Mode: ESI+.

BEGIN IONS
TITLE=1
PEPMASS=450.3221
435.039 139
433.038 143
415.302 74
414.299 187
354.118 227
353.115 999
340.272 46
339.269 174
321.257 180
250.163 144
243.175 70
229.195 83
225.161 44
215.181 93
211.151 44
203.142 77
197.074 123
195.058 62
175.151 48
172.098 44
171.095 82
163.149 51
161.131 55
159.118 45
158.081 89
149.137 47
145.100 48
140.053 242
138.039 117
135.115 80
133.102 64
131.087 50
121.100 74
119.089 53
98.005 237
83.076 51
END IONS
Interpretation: Best ion formula, uncertain: C26H44NO5+. Much of the strong signal is not assigned to this ion. RT = 321 s

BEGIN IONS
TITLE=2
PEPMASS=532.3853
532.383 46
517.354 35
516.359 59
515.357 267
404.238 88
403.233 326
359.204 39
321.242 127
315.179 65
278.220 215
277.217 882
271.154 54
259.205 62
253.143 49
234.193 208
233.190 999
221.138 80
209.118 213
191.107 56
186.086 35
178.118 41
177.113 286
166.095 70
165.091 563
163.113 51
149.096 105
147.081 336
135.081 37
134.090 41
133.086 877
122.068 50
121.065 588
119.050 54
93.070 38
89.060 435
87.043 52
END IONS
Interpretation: Likely CC(C)(C)CC(C)(C)c1ccc(OCCOCCOCCOCCOCCOCCOCCO)cc1 (C28H50O8, [M+NH4]+). Class: Benzene and substituted derivatives. (p = 0.76). RT = 399 s.
Annotated peaks: 532.383: precursor | 515.357: C28H51O8+ (NH3 lost) | 403.233: C20H35O8+ (piece *c1ccc(OCCOCCOCCOCCOCCOCCOCCO)cc1) | 315.179: C16H27O6+ | 277.217: C18H29O2+ (piece *CCOCCOc1ccc(C(C)(C)CC(C)(C)C)cc1) | 271.154: C14H23O5+ | 259.205: C18H27O+ | 253.143: C14H21O4+ | 233.190: C16H25O+ (piece *CCOc1ccc(C(C)(C)CC(C)(C)C)cc1) | 209.118: C12H17O3+ | 191.107: C12H15O2+ | 165.091: C10H13O2+ | 163.113: C11H15O+ | 149.096: C10H13O+ | 147.081: C10H11O+ | 121.065: C8H9O+ | 119.050: C8H7O+ | 87.043: C4H7O2+
Structure candidates for C28H50O8 [M+NH4]+, most likely first: CC(C)(C)CC(C)(C)c1ccc(OCCOCCOCCOCCOCCOCCOCCO)cc1: 76% | none of these: 24%

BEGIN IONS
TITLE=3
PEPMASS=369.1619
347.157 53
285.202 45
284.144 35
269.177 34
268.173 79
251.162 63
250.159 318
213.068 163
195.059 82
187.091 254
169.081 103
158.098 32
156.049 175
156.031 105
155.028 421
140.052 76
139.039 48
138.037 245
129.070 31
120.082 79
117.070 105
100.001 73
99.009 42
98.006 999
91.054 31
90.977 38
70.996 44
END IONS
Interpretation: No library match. No confident formula. Fragments with one fitting formula: 120.082 C8H10N+, 117.070 C9H9+. RT = 318 s

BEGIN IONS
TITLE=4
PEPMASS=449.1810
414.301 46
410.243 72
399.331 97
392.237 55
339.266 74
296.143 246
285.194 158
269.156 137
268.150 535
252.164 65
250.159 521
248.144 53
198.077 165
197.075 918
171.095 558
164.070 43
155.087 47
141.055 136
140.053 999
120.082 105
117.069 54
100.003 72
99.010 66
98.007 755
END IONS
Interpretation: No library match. No confident formula. Fragments with one fitting formula: 120.082 C8H10N+, 100.003 C3H2NO3+. RT = 318 s

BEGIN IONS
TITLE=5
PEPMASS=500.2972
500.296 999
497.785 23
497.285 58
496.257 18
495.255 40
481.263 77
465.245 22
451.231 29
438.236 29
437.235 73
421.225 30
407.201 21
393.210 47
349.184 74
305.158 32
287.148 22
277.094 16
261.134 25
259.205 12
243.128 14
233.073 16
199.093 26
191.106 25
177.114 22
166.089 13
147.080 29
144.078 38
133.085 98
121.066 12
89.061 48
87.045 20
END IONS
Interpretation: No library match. No confident formula. Fragments with one fitting formula: 121.066 C8H9O+, 89.061 C4H9O2+. RT = 369 s

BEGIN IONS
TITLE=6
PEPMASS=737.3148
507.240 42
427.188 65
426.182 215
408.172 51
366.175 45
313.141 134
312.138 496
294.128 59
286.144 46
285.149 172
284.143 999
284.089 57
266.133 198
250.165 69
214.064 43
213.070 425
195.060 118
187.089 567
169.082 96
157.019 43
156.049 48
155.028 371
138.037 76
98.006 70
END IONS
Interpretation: Tentatively Hydroxy Ritonavir, CC(C)C(NC(=O)N(C)Cc1csc(C(C)(C)O)n1)C(=O)NC(Cc1ccccc1)CC(O)C(Cc1ccccc1)NC(=O)OCc1cncs1 (C37H48N6O6S2, [M+H]+). Class: Carboxylic acids and derivatives. (p = 0.67). RT = 318 s.
Annotated peaks: 214.064: C8H12N3O2S+ | 169.082: C4H13N2O5+ | 157.019: C4H5N4OS+ | 156.049: C7H10NOS+ | 155.028: C6H7N2OS+ | 138.037: C7H8NS+ | 98.006: C4H4NS+
Structure candidates for C37H48N6O6S2 [M+H]+, most likely first: Hydroxy Ritonavir, CC(C)C(NC(=O)N(C)Cc1csc(C(C)(C)O)n1)C(=O)NC(Cc1ccccc1)CC(O)C(Cc1ccccc1)NC(=O)OCc1cncs1: 67% | none of these: 33%

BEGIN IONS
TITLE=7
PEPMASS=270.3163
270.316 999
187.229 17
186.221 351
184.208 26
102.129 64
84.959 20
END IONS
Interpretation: Ion formula C18H40N+; adduct and structure open. A better scan would help confirm this. (p = 0.96). RT = 359 s.
Annotated peaks: 270.316: precursor | 186.221: C12H28N+ (C6H12 lost)

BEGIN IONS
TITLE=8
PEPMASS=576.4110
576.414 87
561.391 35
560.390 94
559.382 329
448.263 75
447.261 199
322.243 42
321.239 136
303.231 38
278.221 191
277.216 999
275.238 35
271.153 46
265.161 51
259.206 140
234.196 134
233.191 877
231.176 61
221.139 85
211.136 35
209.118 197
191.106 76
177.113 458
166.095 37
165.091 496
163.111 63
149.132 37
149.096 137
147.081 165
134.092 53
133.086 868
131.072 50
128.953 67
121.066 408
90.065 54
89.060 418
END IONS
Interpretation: Tentatively Anapoe-X-114, CC(C)(C)CC(C)(C)c1ccc(OCCOCCOCCOCCOCCOCCOCCOCCO)cc1 (C30H54O9, [M+NH4]+). (p = 0.59). RT = 401 s.
Annotated peaks: 576.414: precursor | 559.382: C30H55O9+ (NH3 lost) | 447.261: C22H39O9+ | 277.216: C18H29O2+ | 271.153: C14H23O5+ | 259.206: C18H27O+ | 233.191: C16H25O+ | 231.176: C16H23O+ | 221.139: C10H21O5+ | 209.118: C12H17O3+ | 191.106: C12H15O2+ | 177.113: C8H17O4+ | 165.091: C10H13O2+ | 163.111: C11H15O+ | 149.096: C10H13O+ | 147.081: C10H11O+ | 133.086: C6H13O3+ | 89.060: C4H9O2+
Structure candidates for C30H54O9 [M+NH4]+, most likely first: Anapoe-X-114, CC(C)(C)CC(C)(C)c1ccc(OCCOCCOCCOCCOCCOCCOCCOCCO)cc1: 59% | none of these: 41%

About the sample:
Source: Homo sapiens
Acquired on: maXis
Study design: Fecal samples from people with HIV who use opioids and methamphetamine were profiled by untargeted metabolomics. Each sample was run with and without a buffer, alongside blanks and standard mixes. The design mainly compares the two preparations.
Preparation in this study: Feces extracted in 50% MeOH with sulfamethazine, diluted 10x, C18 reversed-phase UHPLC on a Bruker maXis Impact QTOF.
Method: C18 RP-UHPLC, Bruker maXis Impact
Material: feces
Extract: 50% methanol
Clinical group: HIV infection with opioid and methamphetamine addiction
Treatment: with buffer
Project: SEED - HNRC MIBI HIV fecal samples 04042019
Tags: CMI, SEED, HIV, fecal, Human
